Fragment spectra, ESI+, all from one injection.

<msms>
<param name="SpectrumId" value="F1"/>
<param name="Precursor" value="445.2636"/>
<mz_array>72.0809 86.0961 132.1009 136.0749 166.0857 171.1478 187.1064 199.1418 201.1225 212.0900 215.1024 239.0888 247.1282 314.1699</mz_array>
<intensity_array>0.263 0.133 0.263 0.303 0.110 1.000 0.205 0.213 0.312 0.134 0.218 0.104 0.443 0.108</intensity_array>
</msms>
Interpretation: C20H37N4O7+; most likely C20H36N4O7 as [M+H]+. No structure assigned. Retention time: 3.4 min.
Peaks: m/z 72.0809 C4H10N+; m/z 86.0961 C5H12N+; m/z 132.1009 C6H14NO2+; m/z 136.0749 C8H10NO+; m/z 166.0857 C9H12NO2+; m/z 187.1064 C8H15N2O3+; m/z 201.1225 C9H17N2O3+; m/z 215.1024 C9H15N2O4+; m/z 239.0888 C10H13N3O4+•; m/z 247.1282 C10H19N2O5+; m/z 314.1699 C14H24N3O5+
Candidates for C20H36N4O7 [M+H]+, with the chance of each: CC(C)CC(NC(=O)C(CC(=O)O)NC(=O)C(NC(=O)C(N)C(C)C)C(C)C)C(=O)O (in silico): 16%; CCC(C)C(NC(=O)C(CC(=O)O)NC(=O)C(NC(=O)C(N)C(C)C)C(C)C)C(=O)O (in silico): 5%; none of these: 79%

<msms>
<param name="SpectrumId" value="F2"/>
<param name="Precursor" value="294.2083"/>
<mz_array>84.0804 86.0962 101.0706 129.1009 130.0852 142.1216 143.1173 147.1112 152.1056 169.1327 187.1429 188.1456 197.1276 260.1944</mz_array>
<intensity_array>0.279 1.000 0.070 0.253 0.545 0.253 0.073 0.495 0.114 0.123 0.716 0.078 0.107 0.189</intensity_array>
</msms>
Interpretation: Fragments with one fitting formula: 86.0962 C5H12N+, 84.0804 C5H10N+. No confident formula. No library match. Retention time: 3.4 min.

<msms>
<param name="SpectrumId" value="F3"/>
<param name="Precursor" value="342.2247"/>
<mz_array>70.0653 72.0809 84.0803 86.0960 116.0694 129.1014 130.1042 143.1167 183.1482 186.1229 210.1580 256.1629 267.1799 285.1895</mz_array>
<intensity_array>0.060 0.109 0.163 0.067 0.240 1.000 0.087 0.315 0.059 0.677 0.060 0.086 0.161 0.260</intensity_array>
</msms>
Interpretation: Fragments with one fitting formula: 86.0960 C5H12N+, 84.0803 C5H10N+, 72.0809 C4H10N+, 70.0653 C4H8N+. No confident formula. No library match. Retention time: 3.3 min.

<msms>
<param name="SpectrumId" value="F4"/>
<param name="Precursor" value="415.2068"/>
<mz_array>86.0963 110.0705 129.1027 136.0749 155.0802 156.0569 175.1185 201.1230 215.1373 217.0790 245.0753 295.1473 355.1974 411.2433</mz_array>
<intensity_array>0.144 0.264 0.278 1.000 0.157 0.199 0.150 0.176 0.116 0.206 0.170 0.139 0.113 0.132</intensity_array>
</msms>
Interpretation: Fragments with one fitting formula: 129.1027 C6H13N2O+, 110.0705 C5H8N3+, 86.0963 C5H12N+. No confident formula. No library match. Retention time: 3.2 min.

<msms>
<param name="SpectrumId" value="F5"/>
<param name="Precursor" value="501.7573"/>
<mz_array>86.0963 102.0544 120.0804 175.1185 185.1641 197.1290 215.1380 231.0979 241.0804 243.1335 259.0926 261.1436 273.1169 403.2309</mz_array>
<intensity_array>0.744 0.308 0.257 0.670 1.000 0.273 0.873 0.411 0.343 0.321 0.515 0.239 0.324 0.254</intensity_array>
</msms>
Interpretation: Fragments with one fitting formula: 120.0804 C8H10N+, 102.0544 C4H8NO2+, 86.0963 C5H12N+. No confident formula. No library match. Retention time: 3.3 min.

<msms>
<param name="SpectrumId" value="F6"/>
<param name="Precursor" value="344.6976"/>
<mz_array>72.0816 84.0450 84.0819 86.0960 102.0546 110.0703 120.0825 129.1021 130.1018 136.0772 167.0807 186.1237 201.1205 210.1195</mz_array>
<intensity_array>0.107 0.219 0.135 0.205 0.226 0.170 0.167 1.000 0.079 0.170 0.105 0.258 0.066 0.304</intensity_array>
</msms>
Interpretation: Fragments with one fitting formula: 110.0703 C5H8N3+, 102.0546 C4H8NO2+, 86.0960 C5H12N+, 84.0450 C4H6NO+, 72.0816 C4H10N+. No confident formula. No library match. Retention time: 3.0 min.

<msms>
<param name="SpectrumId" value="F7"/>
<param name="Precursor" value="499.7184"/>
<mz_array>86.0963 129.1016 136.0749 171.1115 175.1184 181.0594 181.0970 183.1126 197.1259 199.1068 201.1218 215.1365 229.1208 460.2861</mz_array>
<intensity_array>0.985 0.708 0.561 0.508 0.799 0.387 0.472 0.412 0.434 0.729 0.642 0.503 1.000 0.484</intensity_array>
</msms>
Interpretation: Fragments with one fitting formula: 86.0963 C5H12N+. No confident formula. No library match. Retention time: 3.1 min.

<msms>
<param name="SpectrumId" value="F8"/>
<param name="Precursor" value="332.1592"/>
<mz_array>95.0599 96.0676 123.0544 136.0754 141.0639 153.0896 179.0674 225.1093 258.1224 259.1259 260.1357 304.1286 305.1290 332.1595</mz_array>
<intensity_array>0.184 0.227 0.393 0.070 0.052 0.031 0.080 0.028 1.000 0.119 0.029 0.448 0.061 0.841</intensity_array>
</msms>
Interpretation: Losses from the precursor: C2H4 to 304.1286. Fragments with one fitting formula: 95.0599 C5H7N2+. Formula candidates: C17H22N3O4+ (score 0.09, explains 69%). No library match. Retention time: 3.3 min.

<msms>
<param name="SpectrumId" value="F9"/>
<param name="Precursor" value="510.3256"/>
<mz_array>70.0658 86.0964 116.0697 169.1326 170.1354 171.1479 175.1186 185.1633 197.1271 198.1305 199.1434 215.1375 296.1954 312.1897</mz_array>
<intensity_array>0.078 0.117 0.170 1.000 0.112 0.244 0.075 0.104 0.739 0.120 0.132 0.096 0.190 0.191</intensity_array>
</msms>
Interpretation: Tentatively CC(C)C(N)C(=O)NC(C(=O)N1CCCC1C(=O)NC(C(=O)N1CCCC1C(=O)O)C(C)C)C(C)C or a related isomer (C25H43N5O6, [M+H]+). Likely class: Polypeptides. Retention time: 3.6 min.
Peaks: m/z 70.0658 C4H8N+; m/z 86.0964 C5H12N+; m/z 116.0697 C5H10NO2+; m/z 169.1326 C9H17N2O+; m/z 175.1186 C6H15N4O2+; m/z 199.1434 C10H19N2O2+; m/z 296.1954 C15H26N3O3+; m/z 312.1897 C15H26N3O4+
Candidates for C25H43N5O6 [M+H]+, with the chance of each: CC(C)C(N)C(=O)NC(C(=O)N1CCCC1C(=O)NC(C(=O)N1CCCC1C(=O)O)C(C)C)C(C)C: 66%; none of these: 34%

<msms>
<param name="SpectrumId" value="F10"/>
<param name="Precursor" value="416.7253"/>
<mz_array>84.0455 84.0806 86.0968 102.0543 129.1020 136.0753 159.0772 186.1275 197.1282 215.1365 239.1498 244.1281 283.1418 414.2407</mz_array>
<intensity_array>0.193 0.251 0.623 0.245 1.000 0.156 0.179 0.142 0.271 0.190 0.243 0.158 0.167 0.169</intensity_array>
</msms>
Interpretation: Fragments with one fitting formula: 102.0543 C4H8NO2+, 86.0968 C5H12N+, 84.0806 C5H10N+. No confident formula. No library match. Retention time: 3.1 min.

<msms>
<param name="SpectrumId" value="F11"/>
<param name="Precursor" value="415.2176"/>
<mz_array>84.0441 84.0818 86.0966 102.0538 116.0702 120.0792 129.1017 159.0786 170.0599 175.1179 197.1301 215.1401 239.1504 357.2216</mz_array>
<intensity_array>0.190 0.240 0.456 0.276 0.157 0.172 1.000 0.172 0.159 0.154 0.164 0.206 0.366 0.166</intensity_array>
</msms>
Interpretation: Fragments with one fitting formula: 116.0702 C5H10NO2+, 86.0966 C5H12N+, 84.0441 C4H6NO+. No confident formula. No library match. Retention time: 3.1 min.

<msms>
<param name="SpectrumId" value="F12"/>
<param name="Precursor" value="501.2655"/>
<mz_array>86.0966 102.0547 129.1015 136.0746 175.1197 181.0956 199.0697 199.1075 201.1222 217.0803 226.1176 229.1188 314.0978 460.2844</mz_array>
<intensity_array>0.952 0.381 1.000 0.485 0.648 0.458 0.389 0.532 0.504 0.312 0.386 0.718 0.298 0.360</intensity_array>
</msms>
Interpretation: Fragments with one fitting formula: 102.0547 C4H8NO2+, 86.0966 C5H12N+. No confident formula. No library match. Retention time: 3.1 min.

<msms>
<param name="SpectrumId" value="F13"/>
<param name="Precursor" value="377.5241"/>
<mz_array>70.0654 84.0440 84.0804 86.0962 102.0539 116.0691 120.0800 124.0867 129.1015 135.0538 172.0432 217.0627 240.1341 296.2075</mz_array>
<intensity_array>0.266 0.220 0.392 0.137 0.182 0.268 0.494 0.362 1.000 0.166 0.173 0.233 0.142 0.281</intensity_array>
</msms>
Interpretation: Fragments with one fitting formula: 120.0800 C8H10N+, 102.0539 C4H8NO2+, 86.0962 C5H12N+, 84.0804 C5H10N+, 84.0440 C4H6NO+, 70.0654 C4H8N+. No confident formula. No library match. Retention time: 3.0 min.

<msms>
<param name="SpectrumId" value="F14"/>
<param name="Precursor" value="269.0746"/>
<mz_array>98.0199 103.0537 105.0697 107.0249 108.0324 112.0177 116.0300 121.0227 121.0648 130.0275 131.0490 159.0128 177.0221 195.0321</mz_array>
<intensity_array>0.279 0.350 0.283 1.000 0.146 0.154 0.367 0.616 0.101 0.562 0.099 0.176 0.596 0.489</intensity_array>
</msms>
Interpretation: Fragments with one fitting formula: 103.0537 C8H7+. No confident formula. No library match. Retention time: 3.0 min.

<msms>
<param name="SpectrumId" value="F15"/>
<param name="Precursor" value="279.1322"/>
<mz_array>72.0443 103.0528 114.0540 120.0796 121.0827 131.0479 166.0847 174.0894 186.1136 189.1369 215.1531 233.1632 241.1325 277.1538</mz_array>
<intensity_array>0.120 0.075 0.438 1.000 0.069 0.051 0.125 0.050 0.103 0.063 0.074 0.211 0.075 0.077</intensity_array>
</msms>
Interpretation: Fragments with one fitting formula: 114.0540 C5H8NO2+, 72.0443 C3H6NO+. No confident formula. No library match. Retention time: 3.4 min.

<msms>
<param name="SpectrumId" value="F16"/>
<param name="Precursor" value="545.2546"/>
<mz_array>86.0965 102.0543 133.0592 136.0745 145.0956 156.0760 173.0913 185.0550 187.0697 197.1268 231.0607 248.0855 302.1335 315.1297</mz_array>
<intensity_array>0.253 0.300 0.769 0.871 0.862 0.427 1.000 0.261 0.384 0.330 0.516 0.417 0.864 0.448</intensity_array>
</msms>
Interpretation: Fragments with one fitting formula: 173.0913 C7H13N2O3+, 156.0760 C6H10N3O2+, 102.0543 C4H8NO2+, 86.0965 C5H12N+. No confident formula. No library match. Retention time: 3.3 min.

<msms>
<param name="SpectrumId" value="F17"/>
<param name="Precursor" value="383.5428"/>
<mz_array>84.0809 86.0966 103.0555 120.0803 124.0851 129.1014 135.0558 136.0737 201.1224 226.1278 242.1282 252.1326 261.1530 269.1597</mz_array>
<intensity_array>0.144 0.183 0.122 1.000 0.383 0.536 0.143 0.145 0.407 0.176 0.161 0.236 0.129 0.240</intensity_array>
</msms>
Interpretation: Fragments with one fitting formula: 120.0803 C8H10N+, 86.0966 C5H12N+, 84.0809 C5H10N+. No confident formula. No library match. Retention time: 3.2 min.

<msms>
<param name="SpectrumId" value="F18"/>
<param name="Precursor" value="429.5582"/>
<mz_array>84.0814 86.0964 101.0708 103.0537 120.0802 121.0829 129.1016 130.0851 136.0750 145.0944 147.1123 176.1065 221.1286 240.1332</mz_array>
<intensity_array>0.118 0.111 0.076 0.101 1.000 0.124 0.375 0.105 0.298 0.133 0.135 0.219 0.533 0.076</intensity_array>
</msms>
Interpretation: Fragments with one fitting formula: 147.1123 C6H15N2O2+, 120.0802 C8H10N+, 103.0537 C8H7+, 101.0708 C4H9N2O+, 86.0964 C5H12N+, 84.0814 C5H10N+. No confident formula. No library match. Retention time: 3.2 min.

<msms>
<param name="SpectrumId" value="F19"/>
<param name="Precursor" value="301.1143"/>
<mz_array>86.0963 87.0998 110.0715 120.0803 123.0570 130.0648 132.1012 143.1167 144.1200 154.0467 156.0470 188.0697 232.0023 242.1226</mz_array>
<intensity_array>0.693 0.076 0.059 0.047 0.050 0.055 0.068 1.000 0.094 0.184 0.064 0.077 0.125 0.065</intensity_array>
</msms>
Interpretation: Tentative composition C14H18N2NaO4+. This scan alone may not settle the call. Retention time: 3.4 min.
Peaks: m/z 86.0963 C5H12N+; m/z 120.0803 C8H10N+; m/z 130.0648 C9H8N+; m/z 132.1012 C6H14NO2+; m/z 143.1167 C7H15N2O+; m/z 154.0467 C5H9NNaO3+; m/z 188.0697 C11H10NO2+
Candidates for C14H18N2O4 [M+Na]+, with the chance of each: 2-(2-acetamidopropanoylamino)-3-phenylpropanoic acid, CC(=O)NC(C)C(=O)NC(Cc1ccccc1)C(=O)O: 20%; none of these: 80%

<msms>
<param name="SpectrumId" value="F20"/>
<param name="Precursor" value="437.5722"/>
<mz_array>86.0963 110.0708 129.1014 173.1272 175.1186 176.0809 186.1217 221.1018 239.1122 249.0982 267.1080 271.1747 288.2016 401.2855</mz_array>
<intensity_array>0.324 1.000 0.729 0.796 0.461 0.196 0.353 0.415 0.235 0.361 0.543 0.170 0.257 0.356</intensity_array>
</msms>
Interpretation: Fragments with one fitting formula: 110.0708 C5H8N3+, 86.0963 C5H12N+. No confident formula. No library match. Retention time: 3.3 min.

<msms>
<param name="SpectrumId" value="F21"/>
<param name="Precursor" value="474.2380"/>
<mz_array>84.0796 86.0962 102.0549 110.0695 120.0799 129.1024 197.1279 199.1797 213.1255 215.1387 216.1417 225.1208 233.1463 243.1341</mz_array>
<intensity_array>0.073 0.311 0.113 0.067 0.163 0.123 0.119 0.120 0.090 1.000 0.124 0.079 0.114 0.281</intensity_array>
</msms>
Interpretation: Fragments with one fitting formula: 129.1024 C6H13N2O+, 120.0799 C8H10N+, 102.0549 C4H8NO2+, 86.0962 C5H12N+. No confident formula. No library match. Retention time: 3.2 min.

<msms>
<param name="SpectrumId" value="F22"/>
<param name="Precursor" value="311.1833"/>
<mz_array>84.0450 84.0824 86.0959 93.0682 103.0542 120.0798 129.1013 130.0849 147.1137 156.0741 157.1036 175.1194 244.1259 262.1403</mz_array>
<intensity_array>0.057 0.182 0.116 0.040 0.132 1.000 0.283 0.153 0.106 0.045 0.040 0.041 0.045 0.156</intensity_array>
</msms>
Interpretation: Fragments with one fitting formula: 120.0798 C8H10N+, 103.0542 C8H7+, 86.0959 C5H12N+, 84.0450 C4H6NO+. No confident formula. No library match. Retention time: 3.1 min.

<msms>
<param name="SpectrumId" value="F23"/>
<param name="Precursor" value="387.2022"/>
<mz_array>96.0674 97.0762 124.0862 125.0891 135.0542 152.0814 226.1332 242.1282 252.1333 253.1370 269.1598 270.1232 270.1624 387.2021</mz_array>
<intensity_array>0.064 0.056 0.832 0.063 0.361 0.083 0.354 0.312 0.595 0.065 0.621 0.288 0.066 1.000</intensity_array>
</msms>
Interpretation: Formula candidates: C20H27N4O4+ (score 0.53, explains 83%). The first would be C20H26N4O4 as [M+H]+. Assuming C20H27N4O4+: peaks explained: 270.1232 C15H16N3O2+, 269.1598 C12H21N4O3+, 252.1333 C12H18N3O3+, 242.1282 C14H16N3O+, 226.1332 C14H16N3+, 152.0814 C7H10N3O+, 135.0542 C7H7N2O+, 124.0862 C6H10N3+, 97.0762 C5H9N2+. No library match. Retention time: 3.2 min.

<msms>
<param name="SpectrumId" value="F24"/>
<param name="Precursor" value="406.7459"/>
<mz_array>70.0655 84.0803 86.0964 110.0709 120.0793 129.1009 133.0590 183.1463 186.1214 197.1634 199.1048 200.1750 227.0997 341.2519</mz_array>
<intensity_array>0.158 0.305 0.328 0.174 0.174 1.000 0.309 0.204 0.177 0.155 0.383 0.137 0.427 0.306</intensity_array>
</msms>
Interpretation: Fragments with one fitting formula: 110.0709 C5H8N3+, 86.0964 C5H12N+, 84.0803 C5H10N+, 70.0655 C4H8N+. No confident formula. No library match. Retention time: 3.5 min.

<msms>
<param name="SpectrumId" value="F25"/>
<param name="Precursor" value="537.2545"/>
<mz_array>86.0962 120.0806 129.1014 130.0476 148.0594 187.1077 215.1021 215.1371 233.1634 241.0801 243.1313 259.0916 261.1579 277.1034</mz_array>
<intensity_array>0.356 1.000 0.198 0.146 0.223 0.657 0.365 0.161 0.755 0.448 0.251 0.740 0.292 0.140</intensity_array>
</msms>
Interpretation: Tentative composition C25H37N4O9+. Retention time: 3.3 min.
Peaks: m/z 86.0962 C5H12N+; m/z 120.0806 C8H10N+; m/z 129.1014 C6H13N2O+; m/z 148.0594 C5H10NO4+; m/z 187.1077 C8H15N2O3+; m/z 215.1021 C9H15N2O4+; m/z 233.1634 C14H21N2O+; m/z 241.0801 C10H13N2O5+; m/z 259.0916 C10H15N2O6+; m/z 261.1579 C15H21N2O2+; m/z 277.1034 C10H17N2O7+
Candidates for C25H36N4O9 [M+H]+, with the chance of each: CCC(C)C(N)C(=O)NC(CCC(=O)O)C(=O)NC(CCC(=O)O)C(=O)NC(Cc1ccccc1)C(=O)O: 8%; CCC(C)C(NC(=O)C(N)Cc1ccccc1)C(=O)NC(CCC(=O)O)C(=O)NC(CCC(=O)O)C(=O)O (in silico): 4%; none of these: 88%

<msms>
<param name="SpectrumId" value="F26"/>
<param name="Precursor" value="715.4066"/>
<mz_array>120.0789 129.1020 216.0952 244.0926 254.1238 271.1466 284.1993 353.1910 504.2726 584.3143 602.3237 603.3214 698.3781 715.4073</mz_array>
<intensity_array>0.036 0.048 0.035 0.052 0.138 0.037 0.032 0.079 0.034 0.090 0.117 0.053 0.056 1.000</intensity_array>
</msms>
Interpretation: Losses from the precursor: NH3 to 698.3781. Formula candidates: C41H55N4O7+ (score 0.25, explains 92%). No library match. Retention time: 3.3 min.

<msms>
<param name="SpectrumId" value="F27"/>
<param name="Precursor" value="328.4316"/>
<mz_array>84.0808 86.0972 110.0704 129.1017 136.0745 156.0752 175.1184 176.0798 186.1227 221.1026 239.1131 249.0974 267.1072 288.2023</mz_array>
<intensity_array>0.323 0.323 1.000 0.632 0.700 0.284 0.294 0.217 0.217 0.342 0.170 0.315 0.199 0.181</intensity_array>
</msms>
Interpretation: Fragments with one fitting formula: 110.0704 C5H8N3+, 86.0972 C5H12N+, 84.0808 C5H10N+. No confident formula. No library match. Retention time: 3.3 min.

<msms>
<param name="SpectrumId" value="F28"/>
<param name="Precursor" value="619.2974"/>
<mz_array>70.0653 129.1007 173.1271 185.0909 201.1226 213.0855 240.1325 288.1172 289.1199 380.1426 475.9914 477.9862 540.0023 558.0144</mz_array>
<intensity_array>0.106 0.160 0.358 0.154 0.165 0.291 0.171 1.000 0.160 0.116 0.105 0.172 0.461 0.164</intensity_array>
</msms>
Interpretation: Fragments with one fitting formula: 70.0653 C4H8N+. No confident formula. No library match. Retention time: 3.5 min.

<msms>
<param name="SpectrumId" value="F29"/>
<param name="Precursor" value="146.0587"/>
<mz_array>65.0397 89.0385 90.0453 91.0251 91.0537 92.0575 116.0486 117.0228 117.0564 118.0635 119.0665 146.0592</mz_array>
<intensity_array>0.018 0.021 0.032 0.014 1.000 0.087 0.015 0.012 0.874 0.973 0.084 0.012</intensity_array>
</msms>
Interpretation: Losses from the precursor: CO to 118.0635. Fragments with one fitting formula: 91.0537 C7H7+. No confident formula. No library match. Retention time: 3.6 min.

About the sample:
Source given for the study: food metagenome
Instrument: maXis
Method: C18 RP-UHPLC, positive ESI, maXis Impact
Strain: Empire brand, raised without antibiotics
Material: ground meat
Extract: ethanol-water (19:1)
Study: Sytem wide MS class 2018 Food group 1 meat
Keywords: meat, food, GFOP
Accession: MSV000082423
